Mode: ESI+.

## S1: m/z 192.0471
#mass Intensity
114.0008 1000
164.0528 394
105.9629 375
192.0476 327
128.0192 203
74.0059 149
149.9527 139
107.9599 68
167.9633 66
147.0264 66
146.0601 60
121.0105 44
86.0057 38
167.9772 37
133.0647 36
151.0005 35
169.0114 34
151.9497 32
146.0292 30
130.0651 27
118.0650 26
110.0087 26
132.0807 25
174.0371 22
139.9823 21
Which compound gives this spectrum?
Tentative composition C10H10NOS+. The call may need more than this one scan. (p = 0.82). Observed at 176 s.
Assigned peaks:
74.0059: C2H4NS+ loss of C8H6O
114.0008: C4H4NOS+ loss of C6H6
121.0105: C7H5S+ loss of C3H5NO
146.0601: C9H8NO+ loss of CH2S
147.0264: C9H7S+ loss of CH3NO
164.0528: C9H10NS+ loss of CO
192.0476: C10H10NOS+ precursor

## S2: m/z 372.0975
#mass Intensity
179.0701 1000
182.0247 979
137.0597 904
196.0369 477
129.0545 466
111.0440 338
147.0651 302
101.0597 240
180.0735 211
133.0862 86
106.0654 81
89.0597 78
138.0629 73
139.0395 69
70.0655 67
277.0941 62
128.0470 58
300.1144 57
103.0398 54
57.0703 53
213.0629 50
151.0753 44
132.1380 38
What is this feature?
[M+Na]+ of C16H19N3O4S; a weak lead is Ampicillin, CC1(C)SC2C(NC(=O)C(N)c3ccccc3)C(=O)N2C1C(=O)O or something close to it. (p = 0.67). Observed at 177 s.
Assigned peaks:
57.0703: C4H9+
70.0655: C4H8N+
101.0597: C5H9O2+
103.0398: C4H7O3+
106.0654: C7H8N+
111.0440: C6H7O2+
128.0470: C7H7NNa+
129.0545: C6H9O3+
137.0597: C8H9O2+
139.0395: C7H7O3+
147.0651: C6H11O4+
151.0753: C9H11O2+
179.0701: C10H11O3+ loss of C6H8N3NaOS
182.0247: C6H9NNaO2S+ loss of C10H10N2O2
196.0369: C10H7NNaO2+ loss of C6H12N2O2S
213.0629: C10H10N2NaO2+ loss of C6H9NO2S
277.0941: C15H14N2NaO2+ loss of CH5NO2S
300.1144: C14H19N3NaOS+ loss of C2O3
Structure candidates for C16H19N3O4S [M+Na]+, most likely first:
Ampicillin, CC1(C)SC2C(NC(=O)C(N)c3ccccc3)C(=O)N2C1C(=O)O 67%
CC1(C(=O)O)CSC2C(NC(=O)C(N)c3ccccc3)C(=O)N2C1 4%
not listed 29%

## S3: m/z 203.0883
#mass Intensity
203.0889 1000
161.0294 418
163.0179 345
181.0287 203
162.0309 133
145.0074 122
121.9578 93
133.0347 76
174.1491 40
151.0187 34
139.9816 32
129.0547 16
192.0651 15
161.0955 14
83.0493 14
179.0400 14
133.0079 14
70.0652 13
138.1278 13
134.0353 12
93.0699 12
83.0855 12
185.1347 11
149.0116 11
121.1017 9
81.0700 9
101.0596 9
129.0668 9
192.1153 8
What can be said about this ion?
Tentative composition C7H16NaO5+. Another ion of the same compound would help confirm this. Much of the strong signal is not assigned to this ion. Observed at 177 s.

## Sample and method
Sample origin: Ursus arctos
Mass spectrometer: Q Exactive
Extract: 50% methanol
Method: LC-MS/MS, Q Exactive, DDA
Material: feces
Title: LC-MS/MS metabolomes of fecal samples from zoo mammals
